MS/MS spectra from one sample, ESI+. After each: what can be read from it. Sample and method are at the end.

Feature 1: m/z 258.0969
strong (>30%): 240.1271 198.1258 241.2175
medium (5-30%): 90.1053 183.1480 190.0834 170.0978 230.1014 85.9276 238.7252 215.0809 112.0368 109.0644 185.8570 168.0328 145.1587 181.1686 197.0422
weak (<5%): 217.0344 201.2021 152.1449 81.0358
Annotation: Neutral losses: CO to 230.1014. Retention time: 1760 s.

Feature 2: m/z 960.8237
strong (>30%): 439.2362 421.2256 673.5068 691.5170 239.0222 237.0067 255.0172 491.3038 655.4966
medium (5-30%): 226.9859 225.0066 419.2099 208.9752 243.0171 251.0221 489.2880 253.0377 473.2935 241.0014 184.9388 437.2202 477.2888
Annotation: No confident match or formula. Retention time: 1653 s.

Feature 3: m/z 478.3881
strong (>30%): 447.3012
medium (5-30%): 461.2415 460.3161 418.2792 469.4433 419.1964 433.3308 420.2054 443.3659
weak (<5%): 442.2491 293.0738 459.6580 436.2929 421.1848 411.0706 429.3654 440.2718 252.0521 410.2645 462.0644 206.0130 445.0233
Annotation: Best ion formula, uncertain: C29H52NO4+. This scan alone may not settle the call. Some main peaks are unassigned, so the spectrum may be mixed. Retention time: 1742 s.

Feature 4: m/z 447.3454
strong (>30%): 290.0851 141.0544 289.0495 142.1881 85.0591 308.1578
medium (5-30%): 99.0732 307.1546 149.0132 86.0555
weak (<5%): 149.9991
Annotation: Best ion formula, uncertain: C28H47O4+. This scan alone may not settle the call. Some main peaks are unassigned, so the spectrum may be mixed. Retention time: 1665 s.

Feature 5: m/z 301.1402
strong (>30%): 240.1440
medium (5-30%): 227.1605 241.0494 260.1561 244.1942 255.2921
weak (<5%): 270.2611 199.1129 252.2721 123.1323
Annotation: Ion formula C16H22NaO4+; adduct and structure open. Another ion of the same compound would help confirm this. Retention time: 1688 s.

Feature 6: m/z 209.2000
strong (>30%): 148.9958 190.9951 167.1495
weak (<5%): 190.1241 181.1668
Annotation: Ion formula C13H25N2+; adduct and structure open. This scan alone may not settle the call. Some main peaks are unassigned, so the spectrum may be mixed. Retention time: 1676 s.

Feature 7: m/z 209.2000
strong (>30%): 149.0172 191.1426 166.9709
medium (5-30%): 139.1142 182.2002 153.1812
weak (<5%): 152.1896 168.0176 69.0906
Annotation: Ion formula C13H25N2+; adduct and structure open. This scan alone may not settle the call. Some main peaks are unassigned, so the spectrum may be mixed. Retention time: 1735 s.

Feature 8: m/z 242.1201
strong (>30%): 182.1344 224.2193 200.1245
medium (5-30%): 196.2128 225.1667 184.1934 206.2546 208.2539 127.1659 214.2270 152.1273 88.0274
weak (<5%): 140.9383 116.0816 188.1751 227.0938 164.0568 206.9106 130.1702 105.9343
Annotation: Best ion formula, uncertain: C12H20NO2S+. This scan alone may not settle the call. Some main peaks are unassigned, so the spectrum may be mixed. Retention time: 1783 s.

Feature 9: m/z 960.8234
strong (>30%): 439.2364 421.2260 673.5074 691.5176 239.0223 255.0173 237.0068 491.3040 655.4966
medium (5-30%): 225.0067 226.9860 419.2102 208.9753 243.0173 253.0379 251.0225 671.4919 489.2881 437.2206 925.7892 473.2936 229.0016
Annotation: Neutral losses: H2O + NH3 to 925.7892. Retention time: 1701 s.

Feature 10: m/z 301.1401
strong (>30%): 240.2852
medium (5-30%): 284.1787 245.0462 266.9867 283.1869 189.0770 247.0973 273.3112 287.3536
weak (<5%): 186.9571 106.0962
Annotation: Best ion formula, uncertain: C16H22NaO4+. This scan alone may not settle the call. Retention time: 1640 s.

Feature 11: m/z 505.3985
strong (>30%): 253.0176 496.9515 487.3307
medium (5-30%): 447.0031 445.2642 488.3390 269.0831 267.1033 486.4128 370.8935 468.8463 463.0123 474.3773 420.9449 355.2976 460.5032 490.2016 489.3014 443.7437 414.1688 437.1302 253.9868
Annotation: Best ion formula, uncertain: C30H53N2O4+. This scan alone may not settle the call. Retention time: 1676 s.

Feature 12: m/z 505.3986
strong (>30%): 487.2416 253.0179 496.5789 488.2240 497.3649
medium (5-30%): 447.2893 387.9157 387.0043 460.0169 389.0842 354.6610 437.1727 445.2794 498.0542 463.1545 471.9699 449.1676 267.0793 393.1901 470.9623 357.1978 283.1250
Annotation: Best ion formula, uncertain: C30H53N2O4+. This scan alone may not settle the call. Retention time: 1782 s.

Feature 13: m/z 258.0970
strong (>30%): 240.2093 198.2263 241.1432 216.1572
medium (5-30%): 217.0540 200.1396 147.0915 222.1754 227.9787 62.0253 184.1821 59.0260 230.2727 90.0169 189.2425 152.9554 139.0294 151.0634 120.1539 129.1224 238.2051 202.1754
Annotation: Unknown. Retention time: 1692 s.

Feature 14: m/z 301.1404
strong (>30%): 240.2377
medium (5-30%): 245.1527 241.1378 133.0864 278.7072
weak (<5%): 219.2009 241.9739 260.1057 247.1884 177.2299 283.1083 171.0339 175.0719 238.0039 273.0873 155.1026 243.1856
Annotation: Ion formula C16H22NaO4+; adduct and structure open. Another ion of the same compound would help confirm this. Retention time: 1747 s.

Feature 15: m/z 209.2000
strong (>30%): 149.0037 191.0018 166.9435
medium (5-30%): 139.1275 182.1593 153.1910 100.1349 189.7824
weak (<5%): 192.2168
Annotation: Best ion formula, uncertain: C13H25N2+. This scan alone may not settle the call. Some main peaks are unassigned, so the spectrum may be mixed. Retention time: 1792 s.

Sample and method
MS platform: LTQ Velos ETD
Method: lipidomics LC-MS/MS positive mode
Run type: blank
Title: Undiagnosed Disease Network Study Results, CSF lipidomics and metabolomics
